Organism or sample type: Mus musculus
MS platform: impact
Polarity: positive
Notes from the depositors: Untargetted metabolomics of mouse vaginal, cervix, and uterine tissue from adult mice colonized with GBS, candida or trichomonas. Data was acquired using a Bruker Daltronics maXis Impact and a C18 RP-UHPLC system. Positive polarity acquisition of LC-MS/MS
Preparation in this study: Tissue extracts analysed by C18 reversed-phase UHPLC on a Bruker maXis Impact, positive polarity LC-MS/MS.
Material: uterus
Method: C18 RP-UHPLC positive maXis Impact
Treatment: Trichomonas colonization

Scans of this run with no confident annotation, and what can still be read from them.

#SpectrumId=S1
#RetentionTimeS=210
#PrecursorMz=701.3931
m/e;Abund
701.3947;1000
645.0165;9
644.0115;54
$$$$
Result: Tentative composition C30H62NaO16+. Another ion of the same compound would help confirm this.

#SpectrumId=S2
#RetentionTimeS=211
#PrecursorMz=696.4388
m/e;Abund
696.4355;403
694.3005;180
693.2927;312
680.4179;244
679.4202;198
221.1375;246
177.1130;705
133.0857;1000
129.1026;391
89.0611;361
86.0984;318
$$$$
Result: Likely HO-PEG15-OH, OCCOCCOCCOCCOCCOCCOCCOCCOCCOCCOCCOCCOCCOCCOCCO (C30H62O16, [M+NH4]+). Class: Organooxygen compounds. Estimated probability 0.79.
Peaks: 89.0611: C4H9O2+ (*CCOCCO); 133.0857: C6H13O3+ (*CCOCCOCCO); 177.1130: C8H17O4+ (*CCOCCOCCOCCO); 696.4355: C30H66NO16+ precursor
Possible structures for C30H62O16 [M+NH4]+ (probability): HO-PEG15-OH, OCCOCCOCCOCCOCCOCCOCCOCCOCCOCCOCCOCCOCCOCCOCCO (79%); other (21%)

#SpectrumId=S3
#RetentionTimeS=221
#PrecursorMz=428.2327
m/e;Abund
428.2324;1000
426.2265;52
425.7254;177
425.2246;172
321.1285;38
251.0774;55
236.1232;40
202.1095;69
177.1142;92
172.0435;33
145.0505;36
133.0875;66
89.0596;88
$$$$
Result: Low-mass fragments fit 133.0875 C6H13O3+, 89.0596 C4H9O2+. Often a marker: 133.0875 (polyethylene glycol unit), 89.0596 (polyethylene glycol unit); isomers are possible. Formula: undetermined. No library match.

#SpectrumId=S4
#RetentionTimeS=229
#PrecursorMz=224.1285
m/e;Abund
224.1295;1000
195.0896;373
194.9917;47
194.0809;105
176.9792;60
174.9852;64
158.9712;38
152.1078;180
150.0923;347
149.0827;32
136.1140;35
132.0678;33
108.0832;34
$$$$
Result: Tentative composition C12H18NO3+. Estimated probability 0.81.
Peaks: 150.0923: C9H12NO+ (C3H6O2 lost); 152.1078: C9H14NO+ (C3H4O2 lost); 194.0809: C10H12NO3+ (C2H6 lost); 195.0896: C10H13NO3+•; 224.1295: C12H18NO3+ precursor

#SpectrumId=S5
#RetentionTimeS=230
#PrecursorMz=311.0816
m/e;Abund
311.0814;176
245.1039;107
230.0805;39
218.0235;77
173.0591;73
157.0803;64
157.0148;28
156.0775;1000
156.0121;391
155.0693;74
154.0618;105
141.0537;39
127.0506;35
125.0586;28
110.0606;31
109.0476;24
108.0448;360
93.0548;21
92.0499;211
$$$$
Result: Likely Sulfadimethoxine, COc1cc(NS(=O)(=O)c2ccc(N)cc2)nc(OC)n1 (C12H14N4O4S, [M+H]+). Class: Benzene and substituted derivatives. Estimated probability 0.79.
Peaks: 92.0499: C6H6N+ (*c1ccc(N)cc1); 108.0448: C6H6NO+; 154.0618: C6H8N3O2+ (*Nc1cc(OC)nc(OC)n1); 156.0121: C6H6NO2S+ (*S(=O)(=O)c1ccc(N)cc1); 156.0775: C6H10N3O2+ (*Nc1cc(OC)nc(OC)n1); 218.0235: C6H8N3O4S+ (*S(=O)(=O)Nc1cc(OC)nc(OC)n1); 245.1039: C12H13N4O2+ (H2O2S lost); 311.0814: C12H15N4O4S+ precursor
Possible structures for C12H14N4O4S [M+H]+ (probability): Sulfadimethoxine, COc1cc(NS(=O)(=O)c2ccc(N)cc2)nc(OC)n1 (79%); sulphamoprine, COc1cc(OC)nc(NS(=O)(=O)c2ccc(N)cc2)n1 (9%); Sulfadoxine, COc1ncnc(NS(=O)(=O)c2ccc(N)cc2)c1OC (5%); other (7%)

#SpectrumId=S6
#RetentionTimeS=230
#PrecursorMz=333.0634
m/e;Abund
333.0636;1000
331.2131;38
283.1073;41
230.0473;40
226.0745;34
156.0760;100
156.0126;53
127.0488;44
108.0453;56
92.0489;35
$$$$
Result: The ion is C12H14N4NaO4S+.

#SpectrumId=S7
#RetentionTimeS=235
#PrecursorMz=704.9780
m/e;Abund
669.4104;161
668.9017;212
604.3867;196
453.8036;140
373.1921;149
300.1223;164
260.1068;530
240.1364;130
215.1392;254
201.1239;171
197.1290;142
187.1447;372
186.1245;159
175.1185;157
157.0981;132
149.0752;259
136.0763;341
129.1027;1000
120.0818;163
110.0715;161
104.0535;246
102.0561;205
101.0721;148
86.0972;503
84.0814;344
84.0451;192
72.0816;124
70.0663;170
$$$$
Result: Low-mass fragments fit 120.0818 C8H10N+, 102.0561 C4H8NO2+, 101.0721 C4H9N2O+, 86.0972 C5H12N+, 84.0814 C5H10N+, 84.0451 C4H6NO+, 72.0816 C4H10N+, 70.0663 C4H8N+. Often a marker: 120.0818 (phenylalanine immonium), 86.0972 (leucine or isoleucine immonium), 84.0814 (lysine or pipecolate immonium); isomers are possible. Formula: undetermined. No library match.

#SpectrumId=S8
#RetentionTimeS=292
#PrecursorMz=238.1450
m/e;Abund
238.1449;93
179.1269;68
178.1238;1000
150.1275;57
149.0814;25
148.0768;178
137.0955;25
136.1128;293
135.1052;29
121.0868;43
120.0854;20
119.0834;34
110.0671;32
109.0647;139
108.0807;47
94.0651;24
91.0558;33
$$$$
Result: C13H20NO3+; most likely C13H19NO3 as [M+H]+. No structure assigned. Estimated probability 0.86.
Peaks: 108.0807: C7H10N+; 109.0647: C7H9O+; 121.0868: C5H13O3+; 136.1128: C9H14N+; 148.0768: C9H10NO+ (C4H10O2 lost); 150.1275: C10H16N+ (C3H4O3 lost); 178.1238: C11H16NO+ (C2H4O2 lost); 238.1449: C13H20NO3+ precursor

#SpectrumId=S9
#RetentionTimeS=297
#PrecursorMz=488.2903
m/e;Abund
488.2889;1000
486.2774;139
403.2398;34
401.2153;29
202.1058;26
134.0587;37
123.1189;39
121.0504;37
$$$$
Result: Tentative composition C28H39N3NaO3+. A better scan would help confirm this.

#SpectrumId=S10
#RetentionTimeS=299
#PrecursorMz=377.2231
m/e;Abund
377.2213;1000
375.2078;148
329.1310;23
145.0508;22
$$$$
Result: Tentative composition C24H29N2O2+. A better scan would help confirm this.

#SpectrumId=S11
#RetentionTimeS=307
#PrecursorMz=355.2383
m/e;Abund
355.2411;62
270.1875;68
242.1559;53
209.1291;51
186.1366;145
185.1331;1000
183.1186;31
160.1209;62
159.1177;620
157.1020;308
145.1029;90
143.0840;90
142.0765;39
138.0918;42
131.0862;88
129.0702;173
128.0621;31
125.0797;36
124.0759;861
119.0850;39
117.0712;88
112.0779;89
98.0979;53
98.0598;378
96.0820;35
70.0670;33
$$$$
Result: Tentative composition C22H31N2O2+. Estimated probability 0.77.
Peaks: 98.0598: C5H8NO+; 117.0712: C9H9+; 124.0759: C7H10NO+; 129.0702: C10H9+; 131.0862: C10H11+; 138.0918: C8H12NO+; 157.1020: C12H13+; 159.1177: C12H15+; 185.1331: C14H17+; 209.1291: C11H17N2O2+; 242.1559: C16H20NO+; 270.1875: C18H24NO+ (C4H7NO lost); 355.2411: C22H31N2O2+ precursor

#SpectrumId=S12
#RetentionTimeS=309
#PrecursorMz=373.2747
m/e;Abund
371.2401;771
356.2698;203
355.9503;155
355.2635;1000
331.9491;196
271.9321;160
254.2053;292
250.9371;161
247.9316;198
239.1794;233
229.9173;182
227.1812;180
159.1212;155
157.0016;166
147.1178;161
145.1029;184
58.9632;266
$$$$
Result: The ion is C24H37O3+. Much of the strong signal is not assigned to this ion.

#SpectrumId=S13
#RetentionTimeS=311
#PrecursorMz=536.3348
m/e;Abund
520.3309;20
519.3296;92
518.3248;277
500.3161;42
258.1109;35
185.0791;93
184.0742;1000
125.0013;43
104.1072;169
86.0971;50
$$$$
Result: C26H51NO8P+; most likely C26H50NO8P as [M+H]+. No structure assigned. Class: Glycerophospholipids. Estimated probability 0.81.
Peaks: 86.0971: C5H12N+; 104.1072: C5H14NO+; 125.0013: C2H6O4P+; 184.0742: C5H15NO4P+; 500.3161: C26H47NO6P+ (2 H2O lost); 518.3248: C26H49NO7P+ (H2O lost)

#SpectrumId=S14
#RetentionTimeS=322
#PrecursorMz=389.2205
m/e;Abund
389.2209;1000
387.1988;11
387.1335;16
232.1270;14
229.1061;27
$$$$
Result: Tentative composition C23H30N2NaO2+. A better scan would help confirm this.

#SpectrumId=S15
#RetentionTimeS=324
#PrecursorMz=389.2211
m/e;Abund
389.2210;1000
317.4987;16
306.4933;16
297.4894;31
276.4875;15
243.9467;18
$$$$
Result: Tentative composition C23H30N2NaO2+. A better scan would help confirm this.

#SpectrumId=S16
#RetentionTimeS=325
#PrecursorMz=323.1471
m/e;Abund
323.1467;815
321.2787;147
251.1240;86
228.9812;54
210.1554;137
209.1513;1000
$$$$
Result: Tentative composition C15H24NaO6+. A better scan would help confirm this. Estimated probability 0.86.
Peaks: 209.1513: C11H22NaO2+; 323.1467: C15H24NaO6+ precursor

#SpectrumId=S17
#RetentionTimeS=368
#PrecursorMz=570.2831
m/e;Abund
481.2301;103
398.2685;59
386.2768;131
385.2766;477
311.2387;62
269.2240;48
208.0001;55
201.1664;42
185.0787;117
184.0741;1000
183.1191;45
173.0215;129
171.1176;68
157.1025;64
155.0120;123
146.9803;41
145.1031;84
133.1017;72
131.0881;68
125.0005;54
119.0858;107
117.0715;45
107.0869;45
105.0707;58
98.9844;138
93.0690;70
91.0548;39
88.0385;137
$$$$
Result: Probably LPS 22:6, C28H44NO9P, as [M+H]+. Estimated probability 0.81.
Peaks: 98.9844: H4O4P+; 105.0707: C8H9+; 107.0869: C8H11+; 119.0858: C9H11+; 125.0005: C2H6O4P+; 133.1017: C10H13+; 155.0120: C3H8O5P+; 157.1025: C12H13+; 171.1176: C13H15+; 173.0215: C3H10O6P+; 184.0741: C5H15NO4P+; 208.0001: C5H7NO6P+; 311.2387: C22H31O+; 385.2766: C25H37O3+

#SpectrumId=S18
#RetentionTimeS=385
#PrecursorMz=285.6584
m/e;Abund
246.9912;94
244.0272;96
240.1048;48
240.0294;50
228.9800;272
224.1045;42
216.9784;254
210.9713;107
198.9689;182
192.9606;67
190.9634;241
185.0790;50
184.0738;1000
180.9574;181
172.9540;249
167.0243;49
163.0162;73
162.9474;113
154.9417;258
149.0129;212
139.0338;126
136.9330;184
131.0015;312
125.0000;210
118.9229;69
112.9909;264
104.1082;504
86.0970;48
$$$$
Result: Likely inorganic or metal-containing ion. A better scan would help confirm this. Estimated probability 0.78.

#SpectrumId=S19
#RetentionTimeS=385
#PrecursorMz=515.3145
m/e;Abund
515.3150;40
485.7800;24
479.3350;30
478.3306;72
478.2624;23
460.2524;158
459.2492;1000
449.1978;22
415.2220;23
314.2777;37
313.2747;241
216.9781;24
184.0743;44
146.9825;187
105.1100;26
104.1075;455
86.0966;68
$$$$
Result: Low-mass fragments fit 104.1075 C5H14NO+, 86.0966 C5H12N+. Often a marker: 104.1075 (choline); isomers are possible. Formula: undetermined. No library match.
